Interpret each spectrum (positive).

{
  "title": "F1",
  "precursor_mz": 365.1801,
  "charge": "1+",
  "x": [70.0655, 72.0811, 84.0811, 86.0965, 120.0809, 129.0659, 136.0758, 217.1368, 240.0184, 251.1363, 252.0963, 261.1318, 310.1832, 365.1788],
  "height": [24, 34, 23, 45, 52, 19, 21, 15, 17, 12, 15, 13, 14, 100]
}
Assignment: By mass alone: 136.0758 C8H10NO+, 129.0659 C5H9N2O2+, 120.0809 C8H10N+, 86.0965 C5H12N+, 84.0811 C5H10N+, 72.0811 C4H10N+, 70.0655 C4H8N+. No formula scored well. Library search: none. RT = 70 s

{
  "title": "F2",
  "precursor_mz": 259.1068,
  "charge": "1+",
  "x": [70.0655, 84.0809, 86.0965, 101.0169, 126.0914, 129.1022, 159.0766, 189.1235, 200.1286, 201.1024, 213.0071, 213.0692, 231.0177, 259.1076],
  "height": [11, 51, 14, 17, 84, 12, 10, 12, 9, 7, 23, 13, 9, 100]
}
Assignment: Ranked ion formulas (unconfirmed): C14H15N2O3+ (59% of fragment height). Top candidate: [M+H]+ of C14H14N2O3. If C14H15N2O3+: assigned ions: 201.1024 C12H13N2O+, 159.0766 C6H11N2O3+, 84.0809 C5H10N+, 70.0655 C4H8N+. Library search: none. RT = 71 s

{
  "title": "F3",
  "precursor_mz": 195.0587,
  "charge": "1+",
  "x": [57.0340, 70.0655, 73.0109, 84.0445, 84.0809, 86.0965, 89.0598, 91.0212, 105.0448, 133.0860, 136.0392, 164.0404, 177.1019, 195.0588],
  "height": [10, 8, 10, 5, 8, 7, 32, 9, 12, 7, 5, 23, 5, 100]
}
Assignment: By mass alone: 105.0448 C6H5N2+, 84.0445 C4H6NO+, 70.0655 C4H8N+, 57.0340 C3H5O+. No formula scored well. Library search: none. RT = 71 s

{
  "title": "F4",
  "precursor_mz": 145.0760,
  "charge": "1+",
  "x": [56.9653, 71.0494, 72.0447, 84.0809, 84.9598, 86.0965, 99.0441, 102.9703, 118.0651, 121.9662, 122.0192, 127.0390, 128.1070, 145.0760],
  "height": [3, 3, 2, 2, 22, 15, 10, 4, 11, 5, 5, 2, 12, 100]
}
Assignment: Best ion formula, uncertain: C9H9N2+. RT = 72 s

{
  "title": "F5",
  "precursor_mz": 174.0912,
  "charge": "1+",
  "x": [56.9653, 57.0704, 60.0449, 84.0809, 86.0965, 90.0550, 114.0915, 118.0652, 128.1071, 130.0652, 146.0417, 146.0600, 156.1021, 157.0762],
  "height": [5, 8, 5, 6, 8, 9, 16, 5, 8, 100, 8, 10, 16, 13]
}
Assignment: C11H12NO+; most likely C11H11NO as [M+H]+. No structure assigned. Estimated probability 0.78. RT = 72 s.
Chance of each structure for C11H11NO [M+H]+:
- 3-(1H-indol-3-yl)propanal, O=CCCc1c[nH]c2ccccc12 0.15
- not listed 0.85
Annotated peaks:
- m/z 60.0449 C2H6NO+
- m/z 118.0652 C8H8N+ (C3H4O lost)
- m/z 130.0652 C9H8N+ (C2H4O lost)
- m/z 146.0600 C9H8NO+ (C2H4 lost)

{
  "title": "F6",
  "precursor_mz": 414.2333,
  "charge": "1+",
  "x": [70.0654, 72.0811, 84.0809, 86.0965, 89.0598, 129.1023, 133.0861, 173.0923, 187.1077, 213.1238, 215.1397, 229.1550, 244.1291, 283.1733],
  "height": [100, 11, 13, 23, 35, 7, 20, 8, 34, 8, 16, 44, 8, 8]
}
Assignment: Best ion formula, uncertain: C18H32N5O6+. Estimated probability 0.63. RT = 73 s.
Annotated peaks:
- m/z 70.0654 C4H8N+
- m/z 72.0811 C4H10N+
- m/z 84.0809 C5H10N+
- m/z 86.0965 C5H12N+
- m/z 89.0598 C4H9O2+
- m/z 129.1023 C6H13N2O+
- m/z 173.0923 C7H13N2O3+
- m/z 187.1077 C8H15N2O3+
- m/z 213.1238 C10H17N2O3+
- m/z 215.1397 C10H19N2O3+
- m/z 229.1550 C11H21N2O3+
- m/z 244.1291 C10H18N3O4+

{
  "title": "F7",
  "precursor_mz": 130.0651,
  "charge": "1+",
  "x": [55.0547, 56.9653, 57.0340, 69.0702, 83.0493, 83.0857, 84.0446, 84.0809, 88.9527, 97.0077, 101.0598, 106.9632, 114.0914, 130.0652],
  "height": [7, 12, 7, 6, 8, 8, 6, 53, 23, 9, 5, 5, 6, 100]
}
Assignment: Best ion formula, uncertain: C9H8N+. Possibly formed in the source. RT = 74 s

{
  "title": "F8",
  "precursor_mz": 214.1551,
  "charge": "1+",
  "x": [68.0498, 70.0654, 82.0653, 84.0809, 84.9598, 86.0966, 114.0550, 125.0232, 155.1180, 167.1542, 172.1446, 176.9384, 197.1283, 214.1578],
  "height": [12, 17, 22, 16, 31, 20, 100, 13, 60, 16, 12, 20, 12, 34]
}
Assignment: C10H20N3O2+; most likely C10H19N3O2 as [M+H]+. No structure assigned. Estimated probability 0.74. RT = 75 s.
Annotated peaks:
- m/z 68.0498 C4H6N+
- m/z 70.0654 C4H8N+
- m/z 82.0653 C5H8N+
- m/z 84.0809 C5H10N+
- m/z 86.0966 C5H12N+
- m/z 114.0550 C5H8NO2+
- m/z 155.1180 C8H15N2O+ (C2H5NO lost)
- m/z 172.1446 C8H18N3O+ (C2H2O lost)
- m/z 197.1283 C10H17N2O2+ (NH3 lost)

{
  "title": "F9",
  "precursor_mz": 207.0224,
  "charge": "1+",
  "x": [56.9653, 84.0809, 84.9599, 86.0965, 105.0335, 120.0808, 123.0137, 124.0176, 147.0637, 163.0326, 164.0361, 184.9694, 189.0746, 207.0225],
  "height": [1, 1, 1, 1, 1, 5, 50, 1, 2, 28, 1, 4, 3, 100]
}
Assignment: C9H7N2O2S+; most likely C9H6N2O2S as [M+H]+. No structure assigned. Likely class: Pyridines and derivatives. Estimated probability 0.86. RT = 75 s.
Chance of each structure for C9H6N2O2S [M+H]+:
- 2-pyridin-4-yl-1,3-thiazole-4-carboxylic acid, O=C(O)c1csc(-c2ccncc2)n1 0.31
- 2-pyridin-3-yl-1,3-thiazole-4-carboxylic acid, O=C(O)c1csc(-c2cccnc2)n1 0.17
- not listed 0.52
Annotated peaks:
- m/z 123.0137 C6H5NS+•
- m/z 163.0326 C8H7N2S+ (CO2 lost)
- m/z 207.0225 C9H7N2O2S+ (precursor)

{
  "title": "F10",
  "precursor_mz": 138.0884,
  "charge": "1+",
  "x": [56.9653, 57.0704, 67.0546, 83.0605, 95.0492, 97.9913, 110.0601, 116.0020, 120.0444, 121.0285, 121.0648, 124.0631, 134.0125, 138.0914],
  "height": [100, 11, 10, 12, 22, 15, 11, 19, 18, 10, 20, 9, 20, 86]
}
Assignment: C8H12NO+; most likely C8H11NO as [M+H]+. No structure assigned. RT = 76 s

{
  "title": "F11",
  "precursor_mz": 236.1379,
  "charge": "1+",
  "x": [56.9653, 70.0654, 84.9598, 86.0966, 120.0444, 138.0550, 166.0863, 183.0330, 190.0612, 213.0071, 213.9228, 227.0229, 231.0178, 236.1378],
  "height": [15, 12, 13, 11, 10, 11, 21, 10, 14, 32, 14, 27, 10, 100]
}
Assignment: Best ion formula, uncertain: C10H19N3NaO2+. Another ion of the same compound would help confirm this. RT = 78 s

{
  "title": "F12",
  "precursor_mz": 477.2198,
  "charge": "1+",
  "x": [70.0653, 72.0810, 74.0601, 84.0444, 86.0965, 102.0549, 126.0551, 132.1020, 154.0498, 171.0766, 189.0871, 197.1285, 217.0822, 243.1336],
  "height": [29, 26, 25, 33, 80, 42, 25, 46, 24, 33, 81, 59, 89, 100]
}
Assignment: By mass alone: 171.0766 C7H11N2O3+, 132.1020 C6H14NO2+, 126.0551 C6H8NO2+, 102.0549 C4H8NO2+, 86.0965 C5H12N+, 84.0444 C4H6NO+, 74.0601 C3H8NO+, 72.0810 C4H10N+, 70.0653 C4H8N+. No formula scored well. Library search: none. RT = 79 s

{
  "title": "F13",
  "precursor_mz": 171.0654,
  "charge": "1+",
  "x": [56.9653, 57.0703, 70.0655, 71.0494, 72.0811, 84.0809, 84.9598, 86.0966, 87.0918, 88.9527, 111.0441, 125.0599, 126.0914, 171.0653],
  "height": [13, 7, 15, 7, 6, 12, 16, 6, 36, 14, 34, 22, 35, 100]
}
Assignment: Losses from the precursor: CH2O2 to 125.0599, C2H4O2 to 111.0441. By mass alone: 125.0599 C7H9O2+, 111.0441 C6H7O2+, 71.0494 C4H7O+, 57.0703 C4H9+. No formula scored well. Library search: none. RT = 83 s

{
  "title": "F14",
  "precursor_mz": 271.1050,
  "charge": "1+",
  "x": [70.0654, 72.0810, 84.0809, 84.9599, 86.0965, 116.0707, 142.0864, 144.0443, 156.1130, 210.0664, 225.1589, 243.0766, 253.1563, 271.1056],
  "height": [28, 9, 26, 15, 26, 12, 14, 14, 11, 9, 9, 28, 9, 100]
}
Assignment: By mass alone: 156.1130 C7H14N3O+, 142.0864 C7H12NO2+, 116.0707 C5H10NO2+, 86.0965 C5H12N+, 84.0809 C5H10N+, 72.0810 C4H10N+, 70.0654 C4H8N+. No formula scored well. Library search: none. RT = 86 s

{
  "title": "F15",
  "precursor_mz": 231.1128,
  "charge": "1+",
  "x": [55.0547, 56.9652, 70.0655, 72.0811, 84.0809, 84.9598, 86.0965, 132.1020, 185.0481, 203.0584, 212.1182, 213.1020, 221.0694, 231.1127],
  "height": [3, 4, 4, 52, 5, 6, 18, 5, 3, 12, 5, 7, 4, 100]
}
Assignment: C13H15N2O2+; most likely C13H14N2O2 as [M+H]+. No structure assigned. Estimated probability 0.80. RT = 87 s.
Annotated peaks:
- m/z 55.0547 C4H7+
- m/z 70.0655 C4H8N+
- m/z 72.0811 C4H10N+
- m/z 84.0809 C5H10N+
- m/z 213.1020 C13H13N2O+ (H2O lost)
- m/z 231.1127 C13H15N2O2+ (precursor)

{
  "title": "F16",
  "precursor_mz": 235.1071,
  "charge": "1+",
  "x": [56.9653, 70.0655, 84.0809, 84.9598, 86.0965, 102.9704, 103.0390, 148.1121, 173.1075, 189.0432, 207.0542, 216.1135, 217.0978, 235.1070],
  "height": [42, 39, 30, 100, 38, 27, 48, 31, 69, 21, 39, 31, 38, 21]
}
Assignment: Best ion formula, uncertain: C12H15N2O3+. Estimated probability 0.60. RT = 90 s.
Annotated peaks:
- m/z 70.0655 C4H8N+
- m/z 84.0809 C5H10N+
- m/z 103.0390 C4H7O3+
- m/z 148.1121 C10H14N+ (C2HNO3 lost)
- m/z 173.1075 C11H13N2+ (CH2O3 lost)
- m/z 217.0978 C12H13N2O2+ (H2O lost)
- m/z 235.1070 C12H15N2O3+ (precursor)

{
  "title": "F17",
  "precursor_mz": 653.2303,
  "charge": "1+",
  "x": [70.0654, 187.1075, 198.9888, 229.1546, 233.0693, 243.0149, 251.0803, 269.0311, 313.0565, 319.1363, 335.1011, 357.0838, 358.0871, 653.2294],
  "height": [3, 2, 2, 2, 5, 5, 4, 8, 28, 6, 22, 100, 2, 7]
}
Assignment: Ranked ion formulas (unconfirmed): C28H37N4O14+ (96% of fragment height). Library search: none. RT = 101 s

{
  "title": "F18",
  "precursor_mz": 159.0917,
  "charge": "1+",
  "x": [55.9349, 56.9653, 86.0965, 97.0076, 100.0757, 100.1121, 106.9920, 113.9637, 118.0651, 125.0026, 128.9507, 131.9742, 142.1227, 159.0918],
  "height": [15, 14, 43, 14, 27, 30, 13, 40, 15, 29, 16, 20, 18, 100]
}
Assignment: Best ion formula, uncertain: C10H11N2+. Possibly formed in the source. Some main peaks are unassigned, so the spectrum may be mixed. RT = 103 s

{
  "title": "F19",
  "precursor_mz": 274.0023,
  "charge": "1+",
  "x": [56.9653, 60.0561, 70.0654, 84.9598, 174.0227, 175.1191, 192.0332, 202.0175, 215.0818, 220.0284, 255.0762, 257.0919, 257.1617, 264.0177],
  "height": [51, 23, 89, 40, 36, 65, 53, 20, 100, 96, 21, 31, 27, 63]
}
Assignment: By mass alone: 70.0654 C4H8N+. No formula scored well. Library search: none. RT = 106 s

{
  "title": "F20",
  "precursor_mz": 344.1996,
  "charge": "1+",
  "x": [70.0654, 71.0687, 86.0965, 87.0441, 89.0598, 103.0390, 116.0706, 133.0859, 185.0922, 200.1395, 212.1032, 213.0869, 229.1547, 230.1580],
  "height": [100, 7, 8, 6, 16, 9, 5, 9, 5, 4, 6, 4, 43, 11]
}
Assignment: By mass alone: 116.0706 C5H10NO2+, 103.0390 C4H7O3+, 89.0598 C4H9O2+, 87.0441 C4H7O2+, 86.0965 C5H12N+, 70.0654 C4H8N+. Ranked ion formulas (unconfirmed): C16H30N3O3S+ (92% of fragment height). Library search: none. RT = 106 s

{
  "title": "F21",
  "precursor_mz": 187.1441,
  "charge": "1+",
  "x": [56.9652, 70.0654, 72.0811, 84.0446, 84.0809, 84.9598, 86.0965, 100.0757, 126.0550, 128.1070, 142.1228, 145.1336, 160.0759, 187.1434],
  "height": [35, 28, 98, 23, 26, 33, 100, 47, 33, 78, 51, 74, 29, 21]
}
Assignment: C9H19N2O2+; most likely C9H18N2O2 as [M+H]+. No structure assigned. Estimated probability 0.84. RT = 108 s.
Chance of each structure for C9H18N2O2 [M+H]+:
- N-(5-acetamidopentyl)acetamide, CC(=O)NCCCCCNC(C)=O 0.15
- not listed 0.85
Annotated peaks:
- m/z 70.0654 C4H8N+
- m/z 72.0811 C4H10N+
- m/z 84.0446 C4H6NO+
- m/z 84.0809 C5H10N+
- m/z 86.0965 C5H12N+
- m/z 100.0757 C5H10NO+ (C4H9NO lost)
- m/z 128.1070 C7H14NO+ (C2H5NO lost)
- m/z 142.1228 C8H16NO+ (CH3NO lost)
- m/z 145.1336 C7H17N2O+ (C2H2O lost)
- m/z 187.1434 C9H19N2O2+ (precursor)

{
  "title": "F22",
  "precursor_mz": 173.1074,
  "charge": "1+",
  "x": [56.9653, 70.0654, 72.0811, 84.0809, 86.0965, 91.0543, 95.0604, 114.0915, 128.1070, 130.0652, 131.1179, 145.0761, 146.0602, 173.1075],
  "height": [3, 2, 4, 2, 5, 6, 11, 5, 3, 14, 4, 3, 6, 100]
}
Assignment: Composition C11H13N2+; not identified further. RT = 110 s

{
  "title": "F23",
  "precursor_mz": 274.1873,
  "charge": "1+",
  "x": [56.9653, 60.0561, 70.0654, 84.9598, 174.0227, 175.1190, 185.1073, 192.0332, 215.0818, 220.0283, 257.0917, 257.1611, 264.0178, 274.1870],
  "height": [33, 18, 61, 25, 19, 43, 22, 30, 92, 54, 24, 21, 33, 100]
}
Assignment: Best ion formula, uncertain: C11H24N5O3+. Some main peaks are unassigned, so the spectrum may be mixed. RT = 111 s

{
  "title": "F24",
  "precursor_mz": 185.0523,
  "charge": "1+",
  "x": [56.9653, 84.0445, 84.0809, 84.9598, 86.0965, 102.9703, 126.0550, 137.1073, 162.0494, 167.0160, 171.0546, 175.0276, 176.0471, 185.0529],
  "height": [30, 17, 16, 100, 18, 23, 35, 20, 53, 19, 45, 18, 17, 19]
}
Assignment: By mass alone: 126.0550 C6H8NO2+, 84.0445 C4H6NO+. No formula scored well. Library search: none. RT = 112 s

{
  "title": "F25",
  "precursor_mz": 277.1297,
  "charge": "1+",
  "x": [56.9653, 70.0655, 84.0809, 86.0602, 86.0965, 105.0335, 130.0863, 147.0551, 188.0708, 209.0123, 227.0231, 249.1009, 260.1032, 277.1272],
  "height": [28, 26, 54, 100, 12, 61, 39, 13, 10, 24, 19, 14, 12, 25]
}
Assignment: Losses from the precursor: NH3 to 260.1032. Ranked ion formulas (unconfirmed): C13H17N4O3+ (66% of fragment height). Top candidate: [M+H]+ of C13H16N4O3. If C13H17N4O3+: fragment formulas: 260.1032 C13H14N3O3+, 188.0708 C11H10NO2+, 147.0551 C8H7N2O+, 130.0863 C6H12NO2+, 105.0335 C7H5O+, 86.0965 C5H12N+, 86.0602 C4H8NO+, 84.0809 C5H10N+, 70.0655 C4H8N+. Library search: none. RT = 112 s

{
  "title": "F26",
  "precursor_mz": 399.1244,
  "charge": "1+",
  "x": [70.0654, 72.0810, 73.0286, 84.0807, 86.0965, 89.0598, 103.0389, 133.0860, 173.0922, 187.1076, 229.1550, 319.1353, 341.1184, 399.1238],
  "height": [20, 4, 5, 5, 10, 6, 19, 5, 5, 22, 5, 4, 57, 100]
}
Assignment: By mass alone: 173.0922 C7H13N2O3+, 103.0389 C4H7O3+, 89.0598 C4H9O2+, 86.0965 C5H12N+, 84.0807 C5H10N+, 73.0286 C3H5O2+, 72.0810 C4H10N+, 70.0654 C4H8N+. No formula scored well. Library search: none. RT = 113 s

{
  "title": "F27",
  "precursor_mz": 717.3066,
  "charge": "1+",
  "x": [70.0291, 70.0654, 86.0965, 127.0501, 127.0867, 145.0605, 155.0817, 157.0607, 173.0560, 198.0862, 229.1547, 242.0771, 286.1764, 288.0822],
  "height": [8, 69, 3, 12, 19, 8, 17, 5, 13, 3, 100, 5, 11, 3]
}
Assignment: By mass alone: 155.0817 C7H11N2O2+, 145.0605 C5H9N2O3+, 127.0867 C6H11N2O+, 127.0501 C5H7N2O2+, 70.0654 C4H8N+, 70.0291 C3H4NO+. No formula scored well. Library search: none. RT = 116 s

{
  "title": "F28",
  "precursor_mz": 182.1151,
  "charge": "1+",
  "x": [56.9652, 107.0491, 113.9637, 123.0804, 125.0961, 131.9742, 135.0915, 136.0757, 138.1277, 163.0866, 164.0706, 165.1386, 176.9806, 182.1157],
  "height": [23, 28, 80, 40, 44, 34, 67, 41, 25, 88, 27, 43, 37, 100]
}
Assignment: Composition C8H17NNaO2+; not identified further. Another ion of the same compound would help confirm this. RT = 116 s

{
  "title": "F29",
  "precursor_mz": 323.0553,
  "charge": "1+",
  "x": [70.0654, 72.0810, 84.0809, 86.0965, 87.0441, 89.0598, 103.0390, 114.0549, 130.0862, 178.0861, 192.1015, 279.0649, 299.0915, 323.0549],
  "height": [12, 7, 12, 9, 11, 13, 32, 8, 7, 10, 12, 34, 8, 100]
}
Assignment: Losses from the precursor: CO2 to 279.0649. By mass alone: 114.0549 C5H8NO2+, 103.0390 C4H7O3+, 89.0598 C4H9O2+, 87.0441 C4H7O2+, 86.0965 C5H12N+, 84.0809 C5H10N+, 72.0810 C4H10N+, 70.0654 C4H8N+. No formula scored well. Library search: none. RT = 118 s

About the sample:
Species: Homo sapiens
Mass spectrometer: Q Exactive
Study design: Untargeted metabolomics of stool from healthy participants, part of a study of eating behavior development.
Run details: clinical group: healthy; method: C18 RP-UHPLC, Q Exactive, positive mode; extract: ethanol-water (9:1); material: stool
Project: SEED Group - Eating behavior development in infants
Tags: Metabolomics
Repository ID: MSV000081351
